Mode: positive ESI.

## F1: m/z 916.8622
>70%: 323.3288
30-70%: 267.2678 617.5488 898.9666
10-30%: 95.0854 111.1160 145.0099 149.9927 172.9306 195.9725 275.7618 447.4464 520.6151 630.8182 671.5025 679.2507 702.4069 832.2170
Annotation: Tentative composition C59H114NO5+. Retention 4390 s.

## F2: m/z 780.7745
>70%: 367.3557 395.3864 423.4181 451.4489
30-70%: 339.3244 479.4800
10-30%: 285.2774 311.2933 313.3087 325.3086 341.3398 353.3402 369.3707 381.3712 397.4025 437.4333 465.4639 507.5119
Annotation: Tentative composition C50H102NO4+. Retention 4393 s.
Peak assignments: 285.2774 = C18H37O2+ | 311.2933 = C20H39O2+ | 313.3087 = C20H41O2+ | 325.3086 = C21H41O2+ | 339.3244 = C22H43O2+ | 341.3398 = C22H45O2+ | 353.3402 = C23H45O2+ | 367.3557 = C24H47O2+ | 369.3707 = C24H49O2+ | 381.3712 = C25H49O2+ | 395.3864 = C26H51O2+ | 397.4025 = C26H53O2+ | 423.4181 = C28H55O2+ | 437.4333 = C29H57O2+ | 451.4489 = C30H59O2+ | 465.4639 = C31H61O2+ | 479.4800 = C32H63O2+ | 507.5119 = C34H67O2+

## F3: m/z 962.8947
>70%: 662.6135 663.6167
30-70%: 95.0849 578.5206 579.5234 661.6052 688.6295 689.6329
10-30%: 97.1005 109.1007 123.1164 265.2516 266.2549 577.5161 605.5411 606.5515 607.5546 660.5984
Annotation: Tentative composition C61H118NO6+. What was isolated is the M+2 isotope of that ion. Retention 4394 s.

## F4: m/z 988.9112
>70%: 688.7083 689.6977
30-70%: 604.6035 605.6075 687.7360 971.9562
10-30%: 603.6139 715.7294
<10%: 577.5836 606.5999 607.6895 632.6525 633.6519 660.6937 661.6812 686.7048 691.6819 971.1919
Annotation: Tentative composition C63H120NO6+. What was isolated is the M+2 isotope of that ion. Retention 4397 s.

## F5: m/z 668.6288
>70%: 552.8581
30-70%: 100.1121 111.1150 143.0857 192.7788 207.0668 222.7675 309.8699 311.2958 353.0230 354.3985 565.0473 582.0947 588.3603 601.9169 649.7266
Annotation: Composition C45H82NO2+; not identified further. This scan alone may not settle the call. Retention 4399 s.

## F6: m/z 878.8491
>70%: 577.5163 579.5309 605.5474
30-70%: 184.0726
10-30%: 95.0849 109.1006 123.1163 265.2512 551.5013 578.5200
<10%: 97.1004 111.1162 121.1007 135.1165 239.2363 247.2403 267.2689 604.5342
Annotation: Fragments with one fitting formula: 135.1165 C10H15+, 123.1163 C9H15+, 121.1007 C9H13+, 111.1162 C8H15+, 109.1006 C8H13+, 97.1004 C7H13+, 95.0849 C7H11+. Retention 4401 s.

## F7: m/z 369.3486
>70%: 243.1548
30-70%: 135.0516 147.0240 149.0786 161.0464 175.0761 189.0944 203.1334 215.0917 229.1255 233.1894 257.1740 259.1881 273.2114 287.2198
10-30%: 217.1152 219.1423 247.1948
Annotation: Composition C27H45+; not identified further. This scan alone may not settle the call. Much of the strong signal is not assigned to this ion. Retention 4406 s.

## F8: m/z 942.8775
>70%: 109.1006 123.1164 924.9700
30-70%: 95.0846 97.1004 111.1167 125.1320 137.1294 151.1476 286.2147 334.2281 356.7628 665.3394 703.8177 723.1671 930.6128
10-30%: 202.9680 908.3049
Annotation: Tentative composition C61H116NO5+. This scan alone may not settle the call. Retention 4406 s.
Peak assignments: 95.0846 = C7H11+ | 97.1004 = C7H13+ | 109.1006 = C8H13+ | 111.1167 = C8H15+ | 123.1164 = C9H15+ | 125.1320 = C9H17+ | 151.1476 = C11H19+ | 286.2147 = C19H28NO+ | 334.2281 = C24H30O+•

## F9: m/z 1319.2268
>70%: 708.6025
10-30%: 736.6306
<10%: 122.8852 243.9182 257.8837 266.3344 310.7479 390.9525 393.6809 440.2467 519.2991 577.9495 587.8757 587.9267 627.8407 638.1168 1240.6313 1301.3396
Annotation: Tentative composition C90H160NO4+. This ion alone may not settle the call. Much of the strong signal is not assigned to this ion. Retention 4407 s.

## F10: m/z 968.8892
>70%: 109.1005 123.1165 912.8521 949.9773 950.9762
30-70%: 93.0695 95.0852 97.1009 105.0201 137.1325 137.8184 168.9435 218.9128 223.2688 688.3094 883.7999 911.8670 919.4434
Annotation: Tentative composition C63H118NO5+. This scan alone may not settle the call. Retention 4408 s.

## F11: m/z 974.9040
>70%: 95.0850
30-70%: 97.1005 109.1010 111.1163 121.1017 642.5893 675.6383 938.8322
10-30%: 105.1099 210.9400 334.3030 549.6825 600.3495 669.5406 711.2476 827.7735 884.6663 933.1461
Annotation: Tentative composition C62H120NO6+. Retention 4410 s.

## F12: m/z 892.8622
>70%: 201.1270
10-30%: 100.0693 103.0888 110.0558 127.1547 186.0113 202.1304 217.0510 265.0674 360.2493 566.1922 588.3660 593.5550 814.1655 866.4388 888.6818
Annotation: Tentative composition C57H114NO5+. Retention 4414 s.

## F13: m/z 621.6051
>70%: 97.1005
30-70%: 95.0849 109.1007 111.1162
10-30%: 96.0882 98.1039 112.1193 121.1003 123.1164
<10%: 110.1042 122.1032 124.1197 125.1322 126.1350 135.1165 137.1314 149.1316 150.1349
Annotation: Fragments with one fitting formula: 149.1316 C11H17+, 137.1314 C10H17+, 135.1165 C10H15+, 125.1322 C9H17+, 123.1164 C9H15+, 121.1003 C9H13+, 111.1162 C8H15+, 109.1007 C8H13+, 97.1005 C7H13+, 95.0849 C7H11+. Ranked ion formulas (unconfirmed): C43H77N2+, score 0.18. Retention 4421 s.

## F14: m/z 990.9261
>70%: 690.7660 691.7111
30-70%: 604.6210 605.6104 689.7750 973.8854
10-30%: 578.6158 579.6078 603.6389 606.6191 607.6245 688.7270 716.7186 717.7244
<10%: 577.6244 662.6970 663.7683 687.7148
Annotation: Tentative composition C63H122NO6+. What was isolated is the M+2 isotope of that ion. Retention 4427 s.

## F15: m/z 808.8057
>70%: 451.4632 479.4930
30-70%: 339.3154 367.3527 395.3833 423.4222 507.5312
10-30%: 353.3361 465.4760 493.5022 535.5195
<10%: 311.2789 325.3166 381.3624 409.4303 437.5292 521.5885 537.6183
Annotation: Tentative composition C52H106NO4+. This scan alone may not settle the call. Retention 4431 s.

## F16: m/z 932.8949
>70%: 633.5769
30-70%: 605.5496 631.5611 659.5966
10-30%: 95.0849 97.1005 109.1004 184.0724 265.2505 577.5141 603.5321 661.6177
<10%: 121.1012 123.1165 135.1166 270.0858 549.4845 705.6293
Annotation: Tentative composition C60H118NO5+. Retention 4431 s.
Peak assignments: 95.0849 = C7H11+ | 97.1005 = C7H13+ | 109.1004 = C8H13+ | 121.1012 = C9H13+ | 123.1165 = C9H15+ | 135.1166 = C10H15+ | 184.0724 = C9H12O4+• | 549.4845 = C35H65O4+ | 605.5496 = C39H73O4+ | 633.5769 = C41H77O4+

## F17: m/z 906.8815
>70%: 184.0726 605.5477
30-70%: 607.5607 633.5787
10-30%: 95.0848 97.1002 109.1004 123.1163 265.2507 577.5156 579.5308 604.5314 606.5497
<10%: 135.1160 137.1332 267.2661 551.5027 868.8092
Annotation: Fragments with one fitting formula: 135.1160 C10H15+, 123.1163 C9H15+, 109.1004 C8H13+, 97.1002 C7H13+, 95.0848 C7H11+. Retention 4436 s.

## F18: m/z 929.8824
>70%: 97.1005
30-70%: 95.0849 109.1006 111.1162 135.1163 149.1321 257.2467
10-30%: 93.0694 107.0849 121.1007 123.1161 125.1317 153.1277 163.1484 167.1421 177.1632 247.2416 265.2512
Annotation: Likely formula C61H116O5 ([M+H]+, ion C61H117O5+). Retention 4454 s.
Peak assignments: 93.0694 = C7H9+ | 95.0849 = C7H11+ | 97.1005 = C7H13+ | 107.0849 = C8H11+ | 109.1006 = C8H13+ | 111.1162 = C8H15+ | 121.1007 = C9H13+ | 123.1161 = C9H15+ | 125.1317 = C9H17+ | 135.1163 = C10H15+ | 149.1321 = C11H17+ | 153.1277 = C10H17O+ | 163.1484 = C12H19+ | 167.1421 = C11H19O+ | 177.1632 = C13H21+ | 247.2416 = C18H31+ | 257.2467 = C16H33O2+ | 265.2512 = C18H33O+

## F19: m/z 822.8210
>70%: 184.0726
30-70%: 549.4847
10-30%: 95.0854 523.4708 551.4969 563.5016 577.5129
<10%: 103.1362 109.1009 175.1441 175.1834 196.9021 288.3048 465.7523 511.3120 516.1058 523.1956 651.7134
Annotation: Fragments with one fitting formula: 109.1009 C8H13+, 95.0854 C7H11+. Retention 4456 s.

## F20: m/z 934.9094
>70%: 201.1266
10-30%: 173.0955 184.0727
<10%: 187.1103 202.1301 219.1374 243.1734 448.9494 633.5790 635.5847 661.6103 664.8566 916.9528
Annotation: Tentative composition C60H120NO5+. Retention 4468 s.
Peak assignments: 173.0955 = C12H13O+ | 184.0727 = C9H12O4+• | 201.1266 = C14H17O+ | 219.1374 = C14H19O2+ | 243.1734 = C17H23O+

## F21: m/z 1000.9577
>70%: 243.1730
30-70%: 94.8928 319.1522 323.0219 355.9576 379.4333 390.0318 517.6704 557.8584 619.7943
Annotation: Tentative composition C65H126NO5+. This scan alone may not settle the call. Retention 4481 s.

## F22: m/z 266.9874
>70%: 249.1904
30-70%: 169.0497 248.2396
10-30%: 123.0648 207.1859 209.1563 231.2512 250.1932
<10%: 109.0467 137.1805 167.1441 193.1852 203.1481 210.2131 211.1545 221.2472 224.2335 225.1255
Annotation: Likely inorganic or metal-containing ion. This scan alone may not settle the call. Retention 4496 s.

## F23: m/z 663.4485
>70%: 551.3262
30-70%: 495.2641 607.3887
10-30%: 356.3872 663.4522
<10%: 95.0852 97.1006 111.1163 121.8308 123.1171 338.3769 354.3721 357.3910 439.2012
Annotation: Tentatively Tris(2,4-di-tert-butylphenyl)phosphate, CC(C)(C)c1ccc(OP(=O)(Oc2ccc(C(C)(C)C)cc2C(C)(C)C)Oc2ccc(C(C)(C)C)cc2C(C)(C)C)c(C(C)(C)C)c1 (C42H63O4P, [M+H]+). Retention 4502 s.
Peak assignments: 495.2641 = C30H40O4P+ | 551.3262 = C34H48O4P+ | 607.3887 = C38H56O4P+ | 663.4522 = C42H64O4P+ (precursor)
Chance of each structure for C42H63O4P [M+H]+: Tris(2,4-di-tert-butylphenyl)phosphate, CC(C)(C)c1ccc(OP(=O)(Oc2ccc(C(C)(C)C)cc2C(C)(C)C)Oc2ccc(C(C)(C)C)cc2C(C)(C)C)c(C(C)(C)C)c1, p=0.65 | other, p=0.35

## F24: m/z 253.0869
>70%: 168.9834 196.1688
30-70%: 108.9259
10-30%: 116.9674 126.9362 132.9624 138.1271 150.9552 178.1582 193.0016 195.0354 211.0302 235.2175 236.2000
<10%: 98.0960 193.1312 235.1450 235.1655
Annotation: Unknown. Retention 4511 s.

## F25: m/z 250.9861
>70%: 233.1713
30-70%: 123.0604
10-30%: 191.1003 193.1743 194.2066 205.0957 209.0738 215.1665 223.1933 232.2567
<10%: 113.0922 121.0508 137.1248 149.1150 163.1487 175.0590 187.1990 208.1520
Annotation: Likely inorganic or metal-containing ion. This scan alone may not settle the call. Retention 4514 s.

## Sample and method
Species: Homo sapiens
Instrument: LTQ Orbitrap Velos
Sample metadata: time: 18 hours; treatment: icMERS-CoV infection; method: lipidomics, positive mode; material: Calu-3 2B4 cells
Dataset: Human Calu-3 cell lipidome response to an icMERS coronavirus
